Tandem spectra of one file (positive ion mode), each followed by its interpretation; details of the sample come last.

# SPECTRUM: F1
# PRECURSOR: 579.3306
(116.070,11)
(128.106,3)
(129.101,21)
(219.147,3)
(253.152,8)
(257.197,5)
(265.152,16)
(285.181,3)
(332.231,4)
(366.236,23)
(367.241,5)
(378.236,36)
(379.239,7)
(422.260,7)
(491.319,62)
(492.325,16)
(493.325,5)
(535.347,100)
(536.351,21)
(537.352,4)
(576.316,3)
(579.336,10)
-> Tentative composition C27H48N4NaO8+. This ion alone may not settle the call. Estimated probability 0.69. Eluted at 7.8 min.
Assigned peaks: 116.070 C5H10NO2+ | 535.347 C26H48N4NaO6+ (loss of CO2) | 579.336 precursor

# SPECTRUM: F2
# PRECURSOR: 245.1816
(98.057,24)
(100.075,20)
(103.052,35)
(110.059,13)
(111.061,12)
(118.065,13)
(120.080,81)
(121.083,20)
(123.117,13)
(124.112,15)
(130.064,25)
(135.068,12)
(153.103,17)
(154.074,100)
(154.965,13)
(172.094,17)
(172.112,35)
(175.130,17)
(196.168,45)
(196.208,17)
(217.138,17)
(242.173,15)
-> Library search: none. No confident formula. Fragments with one fitting formula: 124.112 C8H14N+. Eluted at 7.8 min.

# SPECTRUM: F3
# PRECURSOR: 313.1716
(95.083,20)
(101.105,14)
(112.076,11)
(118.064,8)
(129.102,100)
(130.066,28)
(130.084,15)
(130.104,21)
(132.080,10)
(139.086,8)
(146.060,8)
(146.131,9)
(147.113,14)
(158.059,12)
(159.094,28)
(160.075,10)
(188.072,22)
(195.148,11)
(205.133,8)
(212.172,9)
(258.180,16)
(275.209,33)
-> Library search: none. No confident formula. Eluted at 7.9 min.

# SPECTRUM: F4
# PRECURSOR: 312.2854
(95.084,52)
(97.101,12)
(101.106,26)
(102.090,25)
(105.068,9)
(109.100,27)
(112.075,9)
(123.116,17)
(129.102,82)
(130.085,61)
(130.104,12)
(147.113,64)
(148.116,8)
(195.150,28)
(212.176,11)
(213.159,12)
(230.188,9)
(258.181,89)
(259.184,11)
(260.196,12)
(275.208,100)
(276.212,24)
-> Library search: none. No confident formula. Fragments with one fitting formula: 101.106 C5H13N2+, 97.101 C7H13+. Eluted at 7.9 min.

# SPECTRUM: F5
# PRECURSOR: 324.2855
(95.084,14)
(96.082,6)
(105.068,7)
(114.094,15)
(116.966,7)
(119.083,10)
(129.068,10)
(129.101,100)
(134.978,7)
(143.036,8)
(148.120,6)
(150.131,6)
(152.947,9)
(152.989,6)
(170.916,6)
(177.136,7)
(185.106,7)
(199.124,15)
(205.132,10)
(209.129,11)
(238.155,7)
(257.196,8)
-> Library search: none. No confident formula. Fragments with one fitting formula: 96.082 C6H10N+. Eluted at 8.0 min.

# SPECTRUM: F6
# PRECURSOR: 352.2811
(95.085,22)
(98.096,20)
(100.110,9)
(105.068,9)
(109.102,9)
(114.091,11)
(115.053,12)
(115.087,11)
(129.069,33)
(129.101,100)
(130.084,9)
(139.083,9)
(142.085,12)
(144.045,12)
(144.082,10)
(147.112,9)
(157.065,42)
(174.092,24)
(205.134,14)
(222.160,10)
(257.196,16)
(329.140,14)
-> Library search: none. No confident formula. Fragments with one fitting formula: 115.087 C5H11N2O+, 109.102 C8H13+, 100.110 C6H14N+, 98.096 C6H12N+. Eluted at 8.0 min.

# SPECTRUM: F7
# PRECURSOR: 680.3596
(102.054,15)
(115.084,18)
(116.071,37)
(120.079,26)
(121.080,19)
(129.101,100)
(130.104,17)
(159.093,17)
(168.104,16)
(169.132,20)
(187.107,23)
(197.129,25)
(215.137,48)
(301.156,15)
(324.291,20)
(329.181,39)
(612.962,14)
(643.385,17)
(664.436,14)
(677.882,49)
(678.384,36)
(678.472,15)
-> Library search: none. No confident formula. Fragments with one fitting formula: 116.071 C5H10NO2+, 115.084 C5H11N2O+, 102.054 C4H8NO2+. Eluted at 8.0 min.

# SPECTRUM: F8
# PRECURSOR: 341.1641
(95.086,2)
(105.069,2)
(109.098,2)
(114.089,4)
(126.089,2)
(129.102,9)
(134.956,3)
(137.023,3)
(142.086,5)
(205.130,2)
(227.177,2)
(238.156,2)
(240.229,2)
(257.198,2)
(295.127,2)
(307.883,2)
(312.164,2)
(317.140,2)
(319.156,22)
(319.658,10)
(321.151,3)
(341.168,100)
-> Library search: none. No confident formula. Fragments with one fitting formula: 95.086 C7H11+. Eluted at 8.1 min.

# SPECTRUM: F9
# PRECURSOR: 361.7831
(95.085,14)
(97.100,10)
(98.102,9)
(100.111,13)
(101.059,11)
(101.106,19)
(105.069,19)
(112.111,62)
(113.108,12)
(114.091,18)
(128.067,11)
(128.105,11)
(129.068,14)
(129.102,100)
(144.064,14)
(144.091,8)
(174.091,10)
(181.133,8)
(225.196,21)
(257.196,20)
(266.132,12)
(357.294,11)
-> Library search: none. No confident formula. Fragments with one fitting formula: 113.108 C6H13N2+, 112.111 C7H14N+, 101.106 C5H13N2+, 100.111 C6H14N+, 97.100 C7H13+. Eluted at 8.1 min.

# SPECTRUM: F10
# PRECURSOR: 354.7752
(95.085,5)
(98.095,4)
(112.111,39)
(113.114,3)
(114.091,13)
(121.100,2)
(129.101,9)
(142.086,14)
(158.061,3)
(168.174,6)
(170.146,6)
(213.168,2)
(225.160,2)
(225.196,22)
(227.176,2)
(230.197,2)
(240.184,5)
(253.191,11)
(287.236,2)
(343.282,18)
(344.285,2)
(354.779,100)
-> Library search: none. No confident formula. Fragments with one fitting formula: 112.111 C7H14N+, 98.095 C6H12N+. Eluted at 8.1 min.

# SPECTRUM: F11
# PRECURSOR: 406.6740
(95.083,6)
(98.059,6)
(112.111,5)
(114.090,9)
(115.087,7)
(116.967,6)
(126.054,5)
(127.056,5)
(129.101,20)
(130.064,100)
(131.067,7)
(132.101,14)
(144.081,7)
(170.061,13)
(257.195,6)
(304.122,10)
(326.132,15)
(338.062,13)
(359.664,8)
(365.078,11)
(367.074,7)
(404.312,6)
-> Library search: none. No confident formula. Fragments with one fitting formula: 115.087 C5H11N2O+, 112.111 C7H14N+. Eluted at 8.1 min.

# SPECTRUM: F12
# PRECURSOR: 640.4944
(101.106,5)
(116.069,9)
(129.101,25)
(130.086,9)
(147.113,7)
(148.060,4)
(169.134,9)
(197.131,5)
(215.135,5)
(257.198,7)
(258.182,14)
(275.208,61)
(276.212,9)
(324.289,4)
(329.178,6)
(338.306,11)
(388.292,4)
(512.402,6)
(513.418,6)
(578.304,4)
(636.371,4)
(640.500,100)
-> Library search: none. No confident formula. Fragments with one fitting formula: 116.069 C5H10NO2+, 101.106 C5H13N2+. Eluted at 8.2 min.

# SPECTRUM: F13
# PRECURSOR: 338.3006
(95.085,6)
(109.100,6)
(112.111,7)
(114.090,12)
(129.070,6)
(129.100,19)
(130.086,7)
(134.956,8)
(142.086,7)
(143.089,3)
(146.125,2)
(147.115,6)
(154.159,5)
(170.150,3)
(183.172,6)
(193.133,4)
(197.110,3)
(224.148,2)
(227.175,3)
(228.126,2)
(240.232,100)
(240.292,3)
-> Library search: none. Candidate ion formulas, none certain: C21H40NO2+ (65% of fragment height). Fragments with one fitting formula: 112.111 C7H14N+. Eluted at 8.2 min.

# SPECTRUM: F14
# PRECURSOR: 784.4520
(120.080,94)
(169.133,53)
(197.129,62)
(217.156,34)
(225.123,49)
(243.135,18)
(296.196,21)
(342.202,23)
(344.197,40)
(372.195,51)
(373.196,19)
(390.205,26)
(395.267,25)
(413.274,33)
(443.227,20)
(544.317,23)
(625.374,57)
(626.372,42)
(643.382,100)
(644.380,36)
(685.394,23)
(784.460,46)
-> [M+H]+ of C40H61N7O9; a weak lead is Xentrivalpeptide B, CC(=O)NC(C(=O)NC1C(=O)NC(Cc2ccccc2)C(=O)N2CCCC2C(=O)NC(C(C)C)C(=O)NC(C(C)C)C(=O)NC(C(C)C)C(=O)OC1C)C(C)C or something close to it. Estimated probability 0.70. Eluted at 8.3 min.
Assigned peaks: 120.080 C8H10N+ | 169.133 C9H17N2O+ | 197.129 C10H17N2O2+ | 225.123 C11H17N2O3+ | 784.460 precursor
Chance of each structure for C40H61N7O9 [M+H]+: Xentrivalpeptide B, CC(=O)NC(C(=O)NC1C(=O)NC(Cc2ccccc2)C(=O)N2CCCC2C(=O)NC(C(C)C)C(=O)NC(C(C)C)C(=O)NC(C(C)C)C(=O)OC1C)C(C)C, p=70% | not listed, p=30%

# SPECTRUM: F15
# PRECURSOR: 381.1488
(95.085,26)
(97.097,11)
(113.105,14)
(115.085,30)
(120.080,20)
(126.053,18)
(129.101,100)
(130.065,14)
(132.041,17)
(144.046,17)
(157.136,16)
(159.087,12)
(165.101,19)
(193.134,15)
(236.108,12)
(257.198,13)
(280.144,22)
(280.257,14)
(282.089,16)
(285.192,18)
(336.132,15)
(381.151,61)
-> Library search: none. No confident formula. Fragments with one fitting formula: 115.085 C5H11N2O+, 113.105 C6H13N2+. Eluted at 8.3 min.

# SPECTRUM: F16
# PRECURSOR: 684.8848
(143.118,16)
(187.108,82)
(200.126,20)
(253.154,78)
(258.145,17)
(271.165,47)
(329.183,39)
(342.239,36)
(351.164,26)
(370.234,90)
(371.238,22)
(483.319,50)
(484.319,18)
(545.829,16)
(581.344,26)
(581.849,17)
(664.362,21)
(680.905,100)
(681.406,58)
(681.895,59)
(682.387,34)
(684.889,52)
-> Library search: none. No confident formula. Eluted at 8.3 min.

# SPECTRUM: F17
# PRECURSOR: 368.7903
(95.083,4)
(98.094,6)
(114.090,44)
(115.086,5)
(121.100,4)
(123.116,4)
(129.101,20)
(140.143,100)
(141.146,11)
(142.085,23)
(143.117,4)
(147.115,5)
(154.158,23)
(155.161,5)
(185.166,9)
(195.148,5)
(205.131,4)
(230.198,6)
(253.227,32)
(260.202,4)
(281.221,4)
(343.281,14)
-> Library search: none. No confident formula. Fragments with one fitting formula: 154.158 C10H20N+, 140.143 C9H18N+, 115.086 C5H11N2O+. Eluted at 8.5 min.

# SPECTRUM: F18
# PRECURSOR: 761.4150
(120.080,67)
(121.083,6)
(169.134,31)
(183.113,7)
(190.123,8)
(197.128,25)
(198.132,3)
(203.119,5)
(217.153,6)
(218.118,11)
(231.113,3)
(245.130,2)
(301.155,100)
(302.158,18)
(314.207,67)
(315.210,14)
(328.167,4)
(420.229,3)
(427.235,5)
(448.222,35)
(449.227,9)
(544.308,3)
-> [M+H]+ of C41H56N6O8; probably xentrivalpeptide Q, CC(C)C(NC(=O)Cc1ccccc1)C(=O)NC1C(=O)NC(Cc2ccccc2)C(=O)N2CCCC2C(=O)NC(C(C)C)C(=O)NC(C(C)C)C(=O)OC1C or a near isomer. Estimated probability 0.83. Eluted at 8.5 min.
Assigned peaks: 120.080 C8H10N+ | 169.134 C9H17N2O+ | 183.113 C9H15N2O2+ | 190.123 C12H16NO+ | 197.128 C10H17N2O2+ | 203.119 C12H15N2O+ | 217.153 C10H21N2O3+ | 218.118 C13H16NO2+
Chance of each structure for C41H56N6O8 [M+H]+: xentrivalpeptide Q, CC(C)C(NC(=O)Cc1ccccc1)C(=O)NC1C(=O)NC(Cc2ccccc2)C(=O)N2CCCC2C(=O)NC(C(C)C)C(=O)NC(C(C)C)C(=O)OC1C, p=25% | not listed, p=75%

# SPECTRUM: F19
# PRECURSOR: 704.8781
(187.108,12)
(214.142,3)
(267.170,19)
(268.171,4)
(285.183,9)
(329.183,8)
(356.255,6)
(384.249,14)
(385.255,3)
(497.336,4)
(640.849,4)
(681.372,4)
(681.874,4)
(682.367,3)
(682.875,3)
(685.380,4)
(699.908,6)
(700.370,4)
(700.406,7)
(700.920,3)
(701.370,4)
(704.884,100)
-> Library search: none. No confident formula. Eluted at 8.6 min.

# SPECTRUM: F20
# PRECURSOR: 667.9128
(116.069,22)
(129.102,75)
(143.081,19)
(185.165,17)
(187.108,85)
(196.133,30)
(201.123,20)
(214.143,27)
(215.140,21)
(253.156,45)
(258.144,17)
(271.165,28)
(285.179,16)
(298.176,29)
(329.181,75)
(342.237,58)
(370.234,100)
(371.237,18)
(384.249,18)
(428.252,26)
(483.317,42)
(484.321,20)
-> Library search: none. No confident formula. Fragments with one fitting formula: 116.069 C5H10NO2+. Eluted at 8.7 min.

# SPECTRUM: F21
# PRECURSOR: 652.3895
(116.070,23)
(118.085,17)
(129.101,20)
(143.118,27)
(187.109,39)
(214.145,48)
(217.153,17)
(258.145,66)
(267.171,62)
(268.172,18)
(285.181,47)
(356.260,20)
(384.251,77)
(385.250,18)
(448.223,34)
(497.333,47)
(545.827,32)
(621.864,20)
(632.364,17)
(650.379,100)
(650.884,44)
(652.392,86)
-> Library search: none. No confident formula. Fragments with one fitting formula: 118.085 C5H12NO2+, 116.070 C5H10NO2+. Eluted at 8.8 min.

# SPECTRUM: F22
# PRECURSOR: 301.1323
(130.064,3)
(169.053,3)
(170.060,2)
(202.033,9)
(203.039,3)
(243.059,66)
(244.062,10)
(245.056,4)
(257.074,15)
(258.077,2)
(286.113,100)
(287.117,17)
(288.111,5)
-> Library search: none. Candidate ion formulas, none certain: C17H21N2OS+ (87% of fragment height). Eluted at 8.8 min.

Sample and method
Source: Photorhabdus or Xenorhabdus
MS platform: impact
Preparation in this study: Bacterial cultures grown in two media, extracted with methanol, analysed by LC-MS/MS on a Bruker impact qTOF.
Run details: extract: methanol; method: Bruker impact qTOF LC-MS/MS; material: bacterial culture extract
Title: PhotoXeno Thai screen
